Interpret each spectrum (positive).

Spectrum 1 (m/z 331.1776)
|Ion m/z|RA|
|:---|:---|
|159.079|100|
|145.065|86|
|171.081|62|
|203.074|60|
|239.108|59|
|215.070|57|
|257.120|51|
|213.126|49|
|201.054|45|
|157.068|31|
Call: Likely calcium adduct ion: CaC15H31O5+. (p = 0.57). Retention 9.1 min.

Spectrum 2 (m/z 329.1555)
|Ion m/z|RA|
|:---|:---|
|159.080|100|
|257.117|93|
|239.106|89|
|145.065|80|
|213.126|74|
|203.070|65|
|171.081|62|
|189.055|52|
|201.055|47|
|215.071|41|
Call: Tentative composition C14H26NaO7+. The call may need more than this one scan. (p = 0.59). Retention 9.2 min.
Peaks: m/z 145.065 C10H9O+; m/z 159.080 C11H11O+; m/z 171.081 C12H11O+

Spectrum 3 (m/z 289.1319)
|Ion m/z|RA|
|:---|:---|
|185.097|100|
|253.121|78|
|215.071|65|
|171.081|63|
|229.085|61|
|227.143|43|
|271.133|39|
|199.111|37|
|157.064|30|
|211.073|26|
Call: Likely calcium adduct ion: CaC10H26O5Na+. (p = 0.56). Retention 9.9 min.

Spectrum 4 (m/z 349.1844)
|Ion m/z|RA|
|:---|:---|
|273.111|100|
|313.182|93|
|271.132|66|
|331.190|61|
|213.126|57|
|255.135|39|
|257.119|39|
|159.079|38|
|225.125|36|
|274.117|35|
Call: Likely calcium adduct ion: CaC16H32NO3Na+. (p = 0.52). Retention 10.0 min.

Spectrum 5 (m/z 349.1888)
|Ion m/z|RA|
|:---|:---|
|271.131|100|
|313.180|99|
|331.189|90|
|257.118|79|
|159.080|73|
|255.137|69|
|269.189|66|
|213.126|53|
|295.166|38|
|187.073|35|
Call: Likely calcium adduct ion: CaC16H32NO3Na+. (p = 0.52). Retention 10.0 min.

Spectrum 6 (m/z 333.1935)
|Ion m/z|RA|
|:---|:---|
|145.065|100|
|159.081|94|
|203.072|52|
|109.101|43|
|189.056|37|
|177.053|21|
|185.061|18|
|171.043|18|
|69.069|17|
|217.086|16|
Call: Likely calcium adduct ion: CaC13H31N3O4+. (p = 0.66). Retention 13.2 min.

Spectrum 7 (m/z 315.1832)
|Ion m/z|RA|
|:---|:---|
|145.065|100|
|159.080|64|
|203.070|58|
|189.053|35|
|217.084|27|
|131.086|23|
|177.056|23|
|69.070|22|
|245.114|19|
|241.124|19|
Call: Likely calcium adduct ion: CaC15H31O4+. (p = 0.67). Retention 13.3 min.

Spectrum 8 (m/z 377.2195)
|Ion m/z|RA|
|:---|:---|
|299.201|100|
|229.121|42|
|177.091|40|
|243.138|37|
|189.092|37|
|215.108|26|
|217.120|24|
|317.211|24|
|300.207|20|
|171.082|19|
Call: Likely calcium adduct ion: CaC18H33N4O2+. (p = 0.50). Retention 14.3 min.

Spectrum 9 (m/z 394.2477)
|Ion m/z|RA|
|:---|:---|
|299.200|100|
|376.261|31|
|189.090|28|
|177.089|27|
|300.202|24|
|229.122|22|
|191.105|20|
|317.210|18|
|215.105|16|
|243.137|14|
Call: Likely calcium adduct ion: CaC18H39N2O3Na+. (p = 0.52). Retention 14.4 min.

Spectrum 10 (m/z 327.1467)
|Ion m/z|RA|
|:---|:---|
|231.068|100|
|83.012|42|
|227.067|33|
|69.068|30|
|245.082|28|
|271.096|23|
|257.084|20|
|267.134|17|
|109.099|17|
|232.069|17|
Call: Likely metal adduct ion. (p = 0.57). Retention 14.4 min.

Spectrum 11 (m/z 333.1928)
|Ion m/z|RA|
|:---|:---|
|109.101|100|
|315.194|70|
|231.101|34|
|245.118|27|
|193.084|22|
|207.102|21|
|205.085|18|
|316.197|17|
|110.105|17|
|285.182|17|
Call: Likely calcium adduct ion: CaC15H33O5+. (p = 0.66). Retention 15.6 min.

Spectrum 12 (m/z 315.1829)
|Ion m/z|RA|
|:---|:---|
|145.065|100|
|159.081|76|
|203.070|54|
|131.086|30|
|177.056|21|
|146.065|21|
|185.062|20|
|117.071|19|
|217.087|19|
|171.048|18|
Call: Likely calcium adduct ion: CaC15H31O4+. (p = 0.62). Retention 16.1 min.

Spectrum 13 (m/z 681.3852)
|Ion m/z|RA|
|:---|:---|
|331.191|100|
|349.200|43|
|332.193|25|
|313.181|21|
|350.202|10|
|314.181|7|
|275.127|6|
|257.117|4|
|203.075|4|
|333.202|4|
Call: Tentative composition C36H57O12+. (p = 0.75). Retention 16.2 min.
Peaks: m/z 257.117 C16H17O3+; m/z 275.127 C16H19O4+; m/z 313.181 C20H25O3+; m/z 331.191 C20H27O4+; m/z 333.202 C20H29O4+; m/z 349.200 C20H29O5+

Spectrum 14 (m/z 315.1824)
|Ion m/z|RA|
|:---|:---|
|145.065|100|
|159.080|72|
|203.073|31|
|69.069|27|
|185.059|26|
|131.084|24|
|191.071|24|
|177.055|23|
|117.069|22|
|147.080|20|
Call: Likely calcium adduct ion: CaC15H31O4+. (p = 0.62). Retention 17.2 min.

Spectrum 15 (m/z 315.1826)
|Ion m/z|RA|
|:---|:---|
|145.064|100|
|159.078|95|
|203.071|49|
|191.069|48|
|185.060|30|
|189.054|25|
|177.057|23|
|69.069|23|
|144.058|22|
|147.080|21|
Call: Likely calcium adduct ion: CaC15H31O4+. (p = 0.62). Retention 18.2 min.

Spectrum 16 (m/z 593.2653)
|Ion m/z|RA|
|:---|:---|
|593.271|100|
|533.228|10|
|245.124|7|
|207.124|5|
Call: Tentative composition C32H42NaO9+. This scan alone may not settle the call. Retention 21.6 min.

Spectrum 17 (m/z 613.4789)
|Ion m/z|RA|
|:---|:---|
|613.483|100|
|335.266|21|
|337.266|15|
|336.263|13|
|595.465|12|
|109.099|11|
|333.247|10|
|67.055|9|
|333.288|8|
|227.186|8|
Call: Tentative composition C39H65O5+. Retention 22.3 min.

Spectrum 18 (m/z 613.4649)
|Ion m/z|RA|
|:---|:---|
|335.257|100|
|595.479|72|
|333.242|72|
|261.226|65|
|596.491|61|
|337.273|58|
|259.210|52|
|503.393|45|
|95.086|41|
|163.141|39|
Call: Tentative composition C35H65O8+. This scan alone may not settle the call. (p = 0.69). Retention 23.5 min.
Ranked candidates for C35H64O8 [M+H]+: 0.20 Annopentocin A, CCCCCCCCCCCCC(O)C(O)CCC(O)C1CCC(CC(O)CCCCCC(O)CC2=CC(C)OC2=O)O1; 0.05 CCCCCCCCCCCCC(O)C1CCC(C(O)CCCCC(O)CCCCCC(O)CC2=CC(C)(O)OC2=O)O1; 0.05 Annomuricin B, CCCCCCCCCCCCC(O)C1CCC(C(O)CCCC(O)C(O)CCCCCC(O)CC2=CC(C)OC2=O)O1; 0.04 CCCCCCCCC(O)C(O)CCC(O)C1CCC(C(O)CCCCCCCCCCC(O)CC2=CC(C)OC2=O)O1; 0.66 other
Peaks: m/z 95.086 C7H11+; m/z 333.242 C21H33O3+; m/z 335.257 C21H35O3+; m/z 337.273 C21H37O3+; m/z 503.393 C28H55O7+

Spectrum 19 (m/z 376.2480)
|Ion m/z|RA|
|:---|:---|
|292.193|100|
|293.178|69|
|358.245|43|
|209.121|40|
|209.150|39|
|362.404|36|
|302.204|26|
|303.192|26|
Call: Tentatively Neotuberostemonine, CCC1C2CCCCN3C(C4CC(C)C(=O)O4)CC(C4C(C)C(=O)OC14)C23 (C22H33NO4, [M+H]+). (p = 0.62). Retention 24.1 min.
Ranked candidates for C22H33NO4 [M+H]+: 0.62 Neotuberostemonine, CCC1C2CCCCN3C(C4CC(C)C(=O)O4)CC(C4C(C)C(=O)OC14)C23; 0.38 other
Peaks: m/z 292.193 C17H26NO3+ loss of C5H8O; m/z 303.192 C19H27O3+ loss of C3H7NO

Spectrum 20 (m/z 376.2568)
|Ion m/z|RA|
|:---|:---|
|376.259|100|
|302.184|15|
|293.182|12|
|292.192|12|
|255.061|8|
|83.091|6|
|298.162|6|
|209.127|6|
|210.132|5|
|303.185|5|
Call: Tentative composition C21H34N3O3+. This scan alone may not settle the call. Retention 24.1 min.

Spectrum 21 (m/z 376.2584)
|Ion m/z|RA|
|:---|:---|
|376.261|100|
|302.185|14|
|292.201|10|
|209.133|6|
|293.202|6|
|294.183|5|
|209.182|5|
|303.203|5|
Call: Tentatively CC(C)(C)C(=O)Nc1cc(NC(=O)C(C)(C)C)cc(NC(=O)C(C)(C)C)c1 (C21H33N3O3, [M+H]+). This scan alone may not settle the call. (p = 0.65). Retention 25.1 min.
Ranked candidates for C21H33N3O3 [M+H]+: 0.65 CC(C)(C)C(=O)Nc1cc(NC(=O)C(C)(C)C)cc(NC(=O)C(C)(C)C)c1; 0.35 other
Peaks: m/z 292.201 C16H26N3O2+ loss of C5H8O; m/z 293.202 C20H25N2+ loss of CH9NO3; m/z 302.185 C17H24N3O2+ loss of C4H10O; m/z 303.203 C18H27N2O2+ loss of C3H7NO; m/z 376.261 C21H34N3O3+ (precursor)

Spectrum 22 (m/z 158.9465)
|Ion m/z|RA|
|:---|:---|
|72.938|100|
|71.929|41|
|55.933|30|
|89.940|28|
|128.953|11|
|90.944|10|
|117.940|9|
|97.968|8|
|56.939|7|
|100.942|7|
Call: Likely inorganic or metal-containing ion. (p = 0.80). Retention 27.8 min.

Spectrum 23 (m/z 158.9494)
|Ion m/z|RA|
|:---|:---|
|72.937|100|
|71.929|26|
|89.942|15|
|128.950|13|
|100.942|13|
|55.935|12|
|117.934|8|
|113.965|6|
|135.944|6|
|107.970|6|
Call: Likely inorganic or metal-containing ion. (p = 0.80). Retention 27.8 min.

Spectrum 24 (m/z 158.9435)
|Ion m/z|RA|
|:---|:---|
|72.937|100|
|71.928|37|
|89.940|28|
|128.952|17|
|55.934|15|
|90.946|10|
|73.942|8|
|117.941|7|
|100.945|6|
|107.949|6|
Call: Likely inorganic or metal-containing ion. (p = 0.80). Retention 27.9 min.

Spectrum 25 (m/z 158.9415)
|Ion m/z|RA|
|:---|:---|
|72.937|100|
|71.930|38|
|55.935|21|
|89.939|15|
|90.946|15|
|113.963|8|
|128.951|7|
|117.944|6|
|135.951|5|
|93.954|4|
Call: Likely inorganic or metal-containing ion. (p = 0.80). Retention 28.0 min.

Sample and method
Organism: Eremophila glabra
Acquired on: micrOTOF-Q II
Phylogenetic clade: h14
Setting: eremean
Material: leaf extract
Data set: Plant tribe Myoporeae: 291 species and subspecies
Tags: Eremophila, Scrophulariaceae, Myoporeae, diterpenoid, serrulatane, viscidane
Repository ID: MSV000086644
